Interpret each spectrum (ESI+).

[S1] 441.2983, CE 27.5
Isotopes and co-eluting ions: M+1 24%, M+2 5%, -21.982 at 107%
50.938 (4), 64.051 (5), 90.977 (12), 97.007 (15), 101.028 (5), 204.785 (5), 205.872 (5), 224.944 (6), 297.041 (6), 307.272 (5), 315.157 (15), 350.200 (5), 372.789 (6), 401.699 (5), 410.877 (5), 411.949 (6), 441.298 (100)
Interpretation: The ion is C26H42NaO4+. Another ion of the same compound would help confirm this. Observed at 13.0 min.

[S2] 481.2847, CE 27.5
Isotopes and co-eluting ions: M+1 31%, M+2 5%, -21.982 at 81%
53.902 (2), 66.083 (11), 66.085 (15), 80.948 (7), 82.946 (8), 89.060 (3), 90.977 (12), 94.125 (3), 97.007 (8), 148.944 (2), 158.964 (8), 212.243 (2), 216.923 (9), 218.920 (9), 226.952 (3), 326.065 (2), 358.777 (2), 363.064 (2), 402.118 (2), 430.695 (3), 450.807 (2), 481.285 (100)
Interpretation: Best ion formula, uncertain: C28H43NaO3P+. Another ion of the same compound would help confirm this. Observed at 6.9 min.

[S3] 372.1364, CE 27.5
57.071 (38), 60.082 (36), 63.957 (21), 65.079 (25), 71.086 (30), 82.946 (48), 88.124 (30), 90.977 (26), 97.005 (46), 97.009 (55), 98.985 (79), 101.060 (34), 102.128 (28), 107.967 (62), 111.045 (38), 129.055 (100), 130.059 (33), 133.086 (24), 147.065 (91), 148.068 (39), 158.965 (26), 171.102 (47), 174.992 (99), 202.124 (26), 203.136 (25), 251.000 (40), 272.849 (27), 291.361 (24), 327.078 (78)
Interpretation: Mass differences fit C2H7N to 327.078. Low-mass fragments fit 171.102 C9H15O3+, 147.065 C6H11O4+, 133.086 C6H13O3+, 129.055 C6H9O3+, 111.045 C6H7O2+, 102.128 C6H16N+, 101.060 C5H9O2+. Often a marker: 133.086 (polyethylene glycol unit); isomers are possible. The spectrum may be mixed. Observed at 10.5 min.

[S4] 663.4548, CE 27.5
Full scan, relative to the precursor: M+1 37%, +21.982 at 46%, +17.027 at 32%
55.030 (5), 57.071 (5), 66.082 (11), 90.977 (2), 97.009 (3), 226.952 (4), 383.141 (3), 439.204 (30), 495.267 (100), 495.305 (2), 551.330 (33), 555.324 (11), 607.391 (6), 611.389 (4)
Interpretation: [M+H]+ of C42H63O4P, probably Tris(2,4-di-tert-butylphenyl)phosphate, CC(C)(C)c1ccc(OP(=O)(Oc2ccc(C(C)(C)C)cc2C(C)(C)C)Oc2ccc(C(C)(C)C)cc2C(C)(C)C)c(C(C)(C)C)c1. Class: Organic phosphoric acids and derivatives. Observed at 32.4 min.
Chance of each structure for C42H63O4P [M+H]+: Tris(2,4-di-tert-butylphenyl)phosphate, CC(C)(C)c1ccc(OP(=O)(Oc2ccc(C(C)(C)C)cc2C(C)(C)C)Oc2ccc(C(C)(C)C)cc2C(C)(C)C)c(C(C)(C)C)c1, p=0.77; tris(3,5-ditert-butylphenyl) phosphate, CC(C)(C)c1cc(OP(=O)(Oc2cc(C(C)(C)C)cc(C(C)(C)C)c2)Oc2cc(C(C)(C)C)cc(C(C)(C)C)c2)cc(C(C)(C)C)c1, p=0.04; none of these, p=0.19
Peak assignments: 57.071 C4H9+ (*C(C)(C)C); 439.204 C26H32O4P+; 495.267 C30H40O4P+; 551.330 C34H48O4P+; 607.391 C38H56O4P+

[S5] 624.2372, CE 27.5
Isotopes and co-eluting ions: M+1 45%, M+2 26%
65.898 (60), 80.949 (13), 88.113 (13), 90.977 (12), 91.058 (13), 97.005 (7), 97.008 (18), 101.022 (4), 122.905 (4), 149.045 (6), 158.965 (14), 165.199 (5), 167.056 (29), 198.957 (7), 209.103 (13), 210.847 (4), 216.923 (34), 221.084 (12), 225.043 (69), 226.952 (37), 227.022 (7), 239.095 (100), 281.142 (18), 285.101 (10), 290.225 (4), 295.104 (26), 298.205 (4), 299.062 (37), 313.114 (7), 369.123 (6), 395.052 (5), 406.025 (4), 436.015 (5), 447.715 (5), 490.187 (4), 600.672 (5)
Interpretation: Reads as siloxane background ion. Observed at 29.2 min.

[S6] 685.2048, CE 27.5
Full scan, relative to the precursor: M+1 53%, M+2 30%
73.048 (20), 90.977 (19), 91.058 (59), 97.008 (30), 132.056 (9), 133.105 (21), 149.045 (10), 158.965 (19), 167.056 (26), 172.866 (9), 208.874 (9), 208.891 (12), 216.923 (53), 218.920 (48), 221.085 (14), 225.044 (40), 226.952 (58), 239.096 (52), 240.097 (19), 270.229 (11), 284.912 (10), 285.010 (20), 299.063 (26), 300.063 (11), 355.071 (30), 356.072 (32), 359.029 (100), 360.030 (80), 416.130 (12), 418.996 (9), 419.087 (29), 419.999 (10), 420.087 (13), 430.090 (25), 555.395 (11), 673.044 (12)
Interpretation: Low-mass fragments fit 149.045 C5H9O5+, 132.056 C7H6N3+. Observed at 16.4 min.

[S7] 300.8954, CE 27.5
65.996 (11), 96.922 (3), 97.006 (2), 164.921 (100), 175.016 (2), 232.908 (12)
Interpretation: Reads as inorganic or metal-containing ion. The spectrum may be mixed. Observed at 11.1 min.

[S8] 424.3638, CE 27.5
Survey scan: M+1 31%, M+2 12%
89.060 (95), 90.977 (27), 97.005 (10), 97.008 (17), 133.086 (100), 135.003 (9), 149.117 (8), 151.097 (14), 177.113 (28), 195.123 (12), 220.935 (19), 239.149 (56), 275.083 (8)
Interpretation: Likely Laureth-5, CCCCCCCCCCCCOCCOCCOCCOCCOCCO or a close isomer (C22H46O6, [M+NH4]+). Class: Organooxygen compounds. Observed at 10.2 min.
Chance of each structure for C22H46O6 [M+NH4]+: Laureth-5, CCCCCCCCCCCCOCCOCCOCCOCCOCCO, p=0.48; CCCCCCCCCCC(C)OCCOCCOCCOCCOCCO, p=0.17; CCCCCCCCCC(CC)OCCOCCOCCOCCOCCO, p=0.09; CCCCCCCC(CCCC)OCCOCCOCCOCCOCCO, p=0.04; none of these, p=0.22
Peak assignments: 149.117 C7H17O3+; 151.097 C6H15O4+; 195.123 C8H19O5+; 239.149 C10H23O6+

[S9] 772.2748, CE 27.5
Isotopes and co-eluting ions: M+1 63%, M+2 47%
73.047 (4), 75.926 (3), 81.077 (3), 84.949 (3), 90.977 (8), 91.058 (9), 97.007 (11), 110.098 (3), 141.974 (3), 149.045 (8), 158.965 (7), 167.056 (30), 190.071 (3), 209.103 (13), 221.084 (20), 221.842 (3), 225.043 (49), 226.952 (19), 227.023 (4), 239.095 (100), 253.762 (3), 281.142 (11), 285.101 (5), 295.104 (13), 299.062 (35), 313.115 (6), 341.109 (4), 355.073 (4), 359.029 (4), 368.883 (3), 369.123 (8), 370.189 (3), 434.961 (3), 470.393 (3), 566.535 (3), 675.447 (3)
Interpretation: Reads as siloxane background ion. Observed at 15.9 min.

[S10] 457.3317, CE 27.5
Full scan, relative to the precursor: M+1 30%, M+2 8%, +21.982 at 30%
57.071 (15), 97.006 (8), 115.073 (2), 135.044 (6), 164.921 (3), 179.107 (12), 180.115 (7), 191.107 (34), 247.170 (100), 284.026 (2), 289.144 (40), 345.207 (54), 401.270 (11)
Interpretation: Best ion formula, uncertain: C29H45O4+. Observed at 6.2 min.
Peak assignments: 57.071 C4H9+; 135.044 C8H7O2+; 179.107 C11H15O2+; 191.107 C12H15O2+; 247.170 C16H23O2+; 289.144 C17H21O4+; 345.207 C21H29O4+; 401.270 C25H37O4+

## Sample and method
Instrument: Thermo Q Exactive Orbitrap
Sample: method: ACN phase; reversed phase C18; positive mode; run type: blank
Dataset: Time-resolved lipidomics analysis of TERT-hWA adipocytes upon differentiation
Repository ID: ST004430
